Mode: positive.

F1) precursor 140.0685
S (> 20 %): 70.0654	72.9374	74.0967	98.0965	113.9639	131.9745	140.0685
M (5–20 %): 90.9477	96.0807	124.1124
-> Low-mass fragments fit 70.0654 C4H8N+. Retention 251 s.

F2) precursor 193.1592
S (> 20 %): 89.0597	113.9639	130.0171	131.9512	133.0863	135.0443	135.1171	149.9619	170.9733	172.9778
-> Low-mass fragments fit 135.1171 C10H15+. Retention 251 s.

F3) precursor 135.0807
S (> 20 %): 91.0542 [C7H7+]	107.0856 [C8H11+]
M (5–20 %): 93.0700 [C7H9+]	105.0700 [C8H9+]	108.0889	109.0649 [C7H9O+]	135.0807 [C9H11O+ (precursor)]
W (≤ 5 %): 71.0294	72.0810	79.0544
-> C9H11O+; most likely C9H10O as [M+H]+. No structure assigned. Class: Benzene and substituted derivatives. Estimated probability 0.87. Retention 251 s.
Ranked candidates for C9H10O [M+H]+: 15% 3,4-Dimethylbenzaldehyde, Cc1ccc(C=O)cc1C; 7% 2,4-Dimethylbenzaldehyde, Cc1ccc(C=O)c(C)c1; 4% 3,5-Dimethylbenzaldehyde, Cc1cc(C)cc(C=O)c1; 74% something else

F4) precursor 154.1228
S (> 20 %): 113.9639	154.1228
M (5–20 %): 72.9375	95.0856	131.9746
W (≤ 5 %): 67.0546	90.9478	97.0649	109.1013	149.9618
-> Ion formula probably C9H16NO+. Retention 252 s.

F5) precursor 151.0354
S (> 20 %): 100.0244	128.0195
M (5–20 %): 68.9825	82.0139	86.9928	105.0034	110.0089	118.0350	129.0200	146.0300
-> Likely magnesium adduct ion: MgC5H7N2O2+. Estimated probability 0.79. Retention 253 s.

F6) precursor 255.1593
S (> 20 %): 89.0597	95.0856 [C7H11+]	109.1014 [C8H13+]	151.1484 [C11H19+]	195.1385 [C12H19O2+]
M (5–20 %): 57.0704 [C4H9+]	69.0702 [C5H9+]	137.0966 [C9H13O+]	139.0757 [C8H11O2+]	196.1417
-> C14H23O4+; most likely C14H22O4 as [M+H]+. No structure assigned. Estimated probability 0.87. Retention 253 s.

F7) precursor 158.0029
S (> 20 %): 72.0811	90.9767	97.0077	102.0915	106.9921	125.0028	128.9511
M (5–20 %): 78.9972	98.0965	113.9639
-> No annotation. Retention 254 s.

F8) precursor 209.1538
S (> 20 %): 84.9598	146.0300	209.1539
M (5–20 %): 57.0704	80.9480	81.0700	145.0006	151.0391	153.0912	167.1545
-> The ion is C13H21O2+. A better scan would help confirm this. Retention 259 s.

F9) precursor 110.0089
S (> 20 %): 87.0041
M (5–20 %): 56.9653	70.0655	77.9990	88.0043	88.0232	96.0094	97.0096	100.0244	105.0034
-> Likely magnesium adduct ion: MgC3H4NO2+. Estimated probability 0.94. Retention 260 s.

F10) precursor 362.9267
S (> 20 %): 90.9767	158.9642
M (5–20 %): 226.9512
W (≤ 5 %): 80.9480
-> Likely inorganic or metal-containing ion. Estimated probability 0.80. Retention 261 s.

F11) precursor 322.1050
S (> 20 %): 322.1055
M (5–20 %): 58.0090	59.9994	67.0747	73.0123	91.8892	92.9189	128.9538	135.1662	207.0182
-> The ion is C17H17NNaO4+. This ion alone may not settle the call. Retention 261 s.

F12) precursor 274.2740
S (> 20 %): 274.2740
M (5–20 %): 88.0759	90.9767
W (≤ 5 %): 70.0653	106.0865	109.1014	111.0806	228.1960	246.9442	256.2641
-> The ion is C16H36NO2+. Retention 261 s.

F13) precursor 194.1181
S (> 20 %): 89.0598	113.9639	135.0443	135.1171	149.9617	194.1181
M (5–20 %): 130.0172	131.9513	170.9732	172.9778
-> Ion formula probably C11H16NO2+. A better scan would help confirm this. Retention 262 s.

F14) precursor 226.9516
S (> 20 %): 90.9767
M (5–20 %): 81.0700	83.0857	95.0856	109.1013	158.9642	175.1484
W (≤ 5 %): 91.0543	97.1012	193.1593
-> Likely salt cluster ion: C3HO4F3Na3+. Estimated probability 0.95. Retention 265 s.

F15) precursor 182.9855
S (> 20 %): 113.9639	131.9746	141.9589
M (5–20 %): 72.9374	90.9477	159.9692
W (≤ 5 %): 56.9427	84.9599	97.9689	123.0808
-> Likely inorganic or metal-containing ion. Estimated probability 0.80. Retention 266 s.
